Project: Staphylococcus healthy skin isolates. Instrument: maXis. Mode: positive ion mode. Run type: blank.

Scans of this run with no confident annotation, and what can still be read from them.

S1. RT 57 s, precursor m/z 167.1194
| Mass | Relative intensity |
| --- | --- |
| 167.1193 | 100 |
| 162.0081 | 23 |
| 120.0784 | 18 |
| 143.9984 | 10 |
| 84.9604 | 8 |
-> Best ion formula, uncertain: C9H15N2O+. A better scan would help confirm this.

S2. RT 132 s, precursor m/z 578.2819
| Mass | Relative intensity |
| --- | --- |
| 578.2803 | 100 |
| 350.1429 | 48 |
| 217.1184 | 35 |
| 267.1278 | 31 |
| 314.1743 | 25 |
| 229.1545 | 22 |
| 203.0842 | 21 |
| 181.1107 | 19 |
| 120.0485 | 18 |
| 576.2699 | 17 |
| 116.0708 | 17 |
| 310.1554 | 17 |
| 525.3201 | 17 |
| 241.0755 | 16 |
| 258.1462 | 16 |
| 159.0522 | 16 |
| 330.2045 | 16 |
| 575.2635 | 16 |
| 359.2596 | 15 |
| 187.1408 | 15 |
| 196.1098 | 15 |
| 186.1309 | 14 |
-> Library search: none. No confident formula. By mass alone: 116.0708 C5H10NO2+.

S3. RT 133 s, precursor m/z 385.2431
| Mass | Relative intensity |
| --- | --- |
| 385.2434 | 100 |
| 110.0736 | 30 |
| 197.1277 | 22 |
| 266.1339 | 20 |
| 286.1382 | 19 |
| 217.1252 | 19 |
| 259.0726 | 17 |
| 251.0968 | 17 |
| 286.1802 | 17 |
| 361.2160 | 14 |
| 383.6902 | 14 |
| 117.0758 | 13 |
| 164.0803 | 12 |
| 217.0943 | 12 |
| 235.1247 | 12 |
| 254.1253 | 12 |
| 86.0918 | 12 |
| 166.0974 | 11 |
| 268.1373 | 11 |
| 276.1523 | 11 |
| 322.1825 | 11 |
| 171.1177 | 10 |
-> Ion formula C18H33N4O5+; adduct and structure open. A better scan would help confirm this.

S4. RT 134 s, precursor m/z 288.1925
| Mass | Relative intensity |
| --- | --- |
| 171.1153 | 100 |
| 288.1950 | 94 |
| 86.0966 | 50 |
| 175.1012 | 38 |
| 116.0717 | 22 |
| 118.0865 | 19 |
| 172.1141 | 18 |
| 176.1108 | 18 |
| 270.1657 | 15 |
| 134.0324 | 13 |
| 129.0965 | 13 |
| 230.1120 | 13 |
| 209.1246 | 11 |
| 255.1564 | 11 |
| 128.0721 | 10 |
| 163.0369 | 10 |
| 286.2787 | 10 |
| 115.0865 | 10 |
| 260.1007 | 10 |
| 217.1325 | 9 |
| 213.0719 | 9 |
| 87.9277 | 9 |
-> Ion formula C13H26N3O4+; adduct and structure open. A better scan would help confirm this. Much of the strong signal is not assigned to this ion.

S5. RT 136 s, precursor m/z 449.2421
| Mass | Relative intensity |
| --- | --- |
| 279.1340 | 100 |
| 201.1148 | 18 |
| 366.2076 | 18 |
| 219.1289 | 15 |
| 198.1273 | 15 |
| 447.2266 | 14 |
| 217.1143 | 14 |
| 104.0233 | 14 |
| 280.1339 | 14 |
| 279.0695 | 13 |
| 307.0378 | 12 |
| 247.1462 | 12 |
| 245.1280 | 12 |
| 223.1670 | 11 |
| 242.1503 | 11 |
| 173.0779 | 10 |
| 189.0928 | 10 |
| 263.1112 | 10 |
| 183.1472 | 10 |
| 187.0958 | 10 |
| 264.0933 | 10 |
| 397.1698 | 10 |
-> Likely formula C22H32N4O6 ([M+H]+, ion C22H33N4O6+). A better scan would help confirm this.
Assigned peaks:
  279.1340 C14H19N2O4+
  279.0695 C11H11N4O5+
  245.1280 C14H17N2O2+
  242.1503 C11H20N3O3+
  198.1273 C14H16N+
  189.0928 C12H13O2+
  183.1472 C10H19N2O+

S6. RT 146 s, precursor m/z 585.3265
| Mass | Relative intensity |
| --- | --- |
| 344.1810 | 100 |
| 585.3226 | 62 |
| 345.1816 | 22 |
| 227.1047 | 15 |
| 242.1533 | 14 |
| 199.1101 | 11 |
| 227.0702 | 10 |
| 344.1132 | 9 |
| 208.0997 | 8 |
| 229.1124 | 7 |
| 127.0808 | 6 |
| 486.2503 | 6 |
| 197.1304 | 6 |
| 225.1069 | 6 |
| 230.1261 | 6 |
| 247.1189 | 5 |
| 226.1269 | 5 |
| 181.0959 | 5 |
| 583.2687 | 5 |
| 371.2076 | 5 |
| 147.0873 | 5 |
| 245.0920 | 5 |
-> Likely formula C26H44N6O9 ([M+H]+, ion C26H45N6O9+). A better scan would help confirm this.
Assigned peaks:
  585.3226 C26H45N6O9+ precursor
  486.2503 C21H36N5O8+
  245.0920 C13H13N2O3+
  242.1533 C16H20NO+
  229.1124 C5H17N4O6+
  227.0702 C14H11O3+
  181.0959 C9H13N2O2+
  147.0873 C4H11N4O2+

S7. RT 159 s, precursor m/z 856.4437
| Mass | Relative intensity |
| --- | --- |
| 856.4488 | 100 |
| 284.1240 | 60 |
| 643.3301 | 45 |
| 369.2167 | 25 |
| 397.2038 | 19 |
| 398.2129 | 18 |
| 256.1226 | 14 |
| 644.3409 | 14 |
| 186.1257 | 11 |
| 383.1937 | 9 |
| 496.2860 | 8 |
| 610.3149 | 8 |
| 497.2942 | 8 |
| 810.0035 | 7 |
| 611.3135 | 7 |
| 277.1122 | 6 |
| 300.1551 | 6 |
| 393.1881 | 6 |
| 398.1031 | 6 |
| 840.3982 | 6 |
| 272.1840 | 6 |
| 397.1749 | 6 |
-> Best ion formula, uncertain: C37H62N9O14+. A better scan would help confirm this.
Assigned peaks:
  856.4488 C37H62N9O14+ precursor
  256.1226 C6H18N5O6+

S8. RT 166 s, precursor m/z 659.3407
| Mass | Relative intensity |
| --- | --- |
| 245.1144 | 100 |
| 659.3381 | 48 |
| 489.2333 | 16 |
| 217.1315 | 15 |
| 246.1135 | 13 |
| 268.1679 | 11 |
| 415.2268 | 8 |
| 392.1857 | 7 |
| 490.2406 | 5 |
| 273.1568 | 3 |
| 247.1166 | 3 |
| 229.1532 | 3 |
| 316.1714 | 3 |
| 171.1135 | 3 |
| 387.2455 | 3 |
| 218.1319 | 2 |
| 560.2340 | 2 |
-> [M+H]+ of C32H46N6O9; probably CC(NC(=O)C(N)C(C)C)C(=O)N1CCCC1C(=O)NC(Cc1ccccc1)C(=O)N1CCCC1C(=O)NC(CCC(=O)O)C(=O)O or a near isomer. Likely class: Carboxylic acids and derivatives.
Assigned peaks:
  659.3381 C32H47N6O9+ precursor
  490.2406 C26H36NO8+
  246.1135 C14H16NO3+
Candidates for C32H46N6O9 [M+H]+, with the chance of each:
  0.79 CC(NC(=O)C(N)C(C)C)C(=O)N1CCCC1C(=O)NC(Cc1ccccc1)C(=O)N1CCCC1C(=O)NC(CCC(=O)O)C(=O)O
  0.21 not listed

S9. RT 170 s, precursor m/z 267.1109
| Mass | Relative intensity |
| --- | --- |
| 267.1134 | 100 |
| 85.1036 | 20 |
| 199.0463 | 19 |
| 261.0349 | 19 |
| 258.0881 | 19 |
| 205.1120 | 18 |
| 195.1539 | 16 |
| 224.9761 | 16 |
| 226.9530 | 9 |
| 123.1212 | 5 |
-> Best ion formula, uncertain: C14H16N2NaO2+. Another ion of the same compound would help confirm this.

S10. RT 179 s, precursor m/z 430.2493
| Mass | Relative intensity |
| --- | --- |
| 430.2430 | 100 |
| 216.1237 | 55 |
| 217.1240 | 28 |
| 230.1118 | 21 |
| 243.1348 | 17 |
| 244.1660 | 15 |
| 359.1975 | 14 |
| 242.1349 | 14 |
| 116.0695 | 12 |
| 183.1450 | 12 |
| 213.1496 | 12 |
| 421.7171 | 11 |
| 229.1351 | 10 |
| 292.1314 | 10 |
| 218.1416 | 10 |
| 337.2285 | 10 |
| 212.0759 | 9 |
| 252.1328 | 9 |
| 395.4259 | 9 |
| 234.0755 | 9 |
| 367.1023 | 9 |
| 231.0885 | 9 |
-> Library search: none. No confident formula. By mass alone: 116.0695 C5H10NO2+.

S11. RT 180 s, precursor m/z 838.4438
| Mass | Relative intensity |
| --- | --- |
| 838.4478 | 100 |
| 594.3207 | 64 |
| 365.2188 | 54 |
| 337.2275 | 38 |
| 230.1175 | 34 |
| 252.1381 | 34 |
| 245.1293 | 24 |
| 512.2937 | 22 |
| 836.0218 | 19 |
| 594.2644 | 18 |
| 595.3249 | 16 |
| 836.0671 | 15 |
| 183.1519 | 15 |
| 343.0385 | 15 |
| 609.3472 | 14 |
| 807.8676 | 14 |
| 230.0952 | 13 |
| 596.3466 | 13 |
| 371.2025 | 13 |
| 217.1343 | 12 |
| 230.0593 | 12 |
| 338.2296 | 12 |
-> Best ion formula, uncertain: C41H60N9O10+.
Assigned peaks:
  838.4478 C41H60N9O10+ precursor
  252.1381 C17H18NO+
  230.1175 C14H16NO2+
  217.1343 C13H17N2O+
Candidates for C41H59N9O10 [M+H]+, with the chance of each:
  0.14 CCC(C)C(NC(=O)C1CCCN1C(=O)CNC(=O)C1CCCN1C(=O)C(Cc1ccccc1)NC(=O)C1CCCN1)C(=O)N1CCCC1C(=O)NC(CC(N)=O)C(=O)O
  0.86 not listed

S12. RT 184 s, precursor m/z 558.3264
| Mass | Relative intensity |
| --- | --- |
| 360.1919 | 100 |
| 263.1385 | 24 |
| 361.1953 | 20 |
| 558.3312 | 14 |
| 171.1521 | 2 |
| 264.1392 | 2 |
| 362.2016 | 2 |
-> [M+H]+ of C29H43N5O6; probably CC(C)C(N)C(=O)NC(C(=O)N1CCCC1C(=O)N1CCCC1C(=O)NC(Cc1ccccc1)C(=O)O)C(C)C or a near isomer. Likely class: Polypeptides.
Assigned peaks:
  558.3312 C29H44N5O6+ precursor
  360.1919 C19H26N3O4+
  263.1385 C14H19N2O3+
Candidates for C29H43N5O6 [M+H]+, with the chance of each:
  0.78 CC(C)C(N)C(=O)NC(C(=O)N1CCCC1C(=O)N1CCCC1C(=O)NC(Cc1ccccc1)C(=O)O)C(C)C
  0.22 not listed

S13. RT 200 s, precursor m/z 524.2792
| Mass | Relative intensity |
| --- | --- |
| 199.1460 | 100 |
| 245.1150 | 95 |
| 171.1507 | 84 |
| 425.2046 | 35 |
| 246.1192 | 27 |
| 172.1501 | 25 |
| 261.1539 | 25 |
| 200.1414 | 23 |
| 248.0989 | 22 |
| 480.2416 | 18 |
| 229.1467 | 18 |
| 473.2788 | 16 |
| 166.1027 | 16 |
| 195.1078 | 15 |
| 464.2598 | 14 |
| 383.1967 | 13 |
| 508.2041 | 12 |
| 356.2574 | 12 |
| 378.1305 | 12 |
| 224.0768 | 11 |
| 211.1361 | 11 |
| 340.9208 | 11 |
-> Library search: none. No confident formula. Neutral losses: C2H4O2 to 464.2598. By mass alone: 171.1507 C9H19N2O+.

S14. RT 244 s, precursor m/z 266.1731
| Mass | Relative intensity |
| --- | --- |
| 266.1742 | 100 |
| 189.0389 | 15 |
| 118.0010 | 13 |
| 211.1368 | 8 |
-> Ion formula C13H25NNaO3+; adduct and structure open. Another ion of the same compound would help confirm this.

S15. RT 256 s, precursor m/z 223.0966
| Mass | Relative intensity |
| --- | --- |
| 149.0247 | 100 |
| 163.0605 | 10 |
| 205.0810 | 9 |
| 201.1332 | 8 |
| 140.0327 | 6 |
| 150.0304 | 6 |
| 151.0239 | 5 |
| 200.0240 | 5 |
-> Best ion formula, uncertain: C12H15O4+. A better scan would help confirm this.
Assigned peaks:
  149.0247 C8H5O3+
Candidates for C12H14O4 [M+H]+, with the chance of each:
  0.13 Diethyl phthalate, CCOC(=O)c1ccccc1C(=O)OCC
  0.87 not listed

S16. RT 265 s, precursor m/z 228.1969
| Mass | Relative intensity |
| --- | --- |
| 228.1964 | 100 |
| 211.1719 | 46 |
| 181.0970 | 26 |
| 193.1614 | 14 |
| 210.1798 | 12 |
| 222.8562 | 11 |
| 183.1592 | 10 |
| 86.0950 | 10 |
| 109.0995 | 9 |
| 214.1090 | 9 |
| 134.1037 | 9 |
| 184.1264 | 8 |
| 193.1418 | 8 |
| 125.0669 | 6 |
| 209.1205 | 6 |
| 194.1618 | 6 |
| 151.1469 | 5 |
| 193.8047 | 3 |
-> Best ion formula, uncertain: C13H26NO2+. A better scan would help confirm this.

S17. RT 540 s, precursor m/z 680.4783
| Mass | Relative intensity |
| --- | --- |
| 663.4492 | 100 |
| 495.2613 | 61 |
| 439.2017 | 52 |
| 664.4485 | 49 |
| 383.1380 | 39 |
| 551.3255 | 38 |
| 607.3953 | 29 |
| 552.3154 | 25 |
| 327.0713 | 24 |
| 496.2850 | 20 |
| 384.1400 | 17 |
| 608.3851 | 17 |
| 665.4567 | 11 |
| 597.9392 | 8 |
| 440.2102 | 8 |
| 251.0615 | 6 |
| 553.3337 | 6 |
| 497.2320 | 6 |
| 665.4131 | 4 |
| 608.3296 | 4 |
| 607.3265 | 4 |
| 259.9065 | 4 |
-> Best ion formula, uncertain: C42H67NO4P+.
Assigned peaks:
  664.4485 C41H63NO4P+
  663.4492 C42H64O4P+
  608.3851 C37H55NO4P+
  607.3953 C38H56O4P+
  551.3255 C34H48O4P+
  495.2613 C30H40O4P+
  439.2017 C26H32O4P+
  383.1380 C22H24O4P+
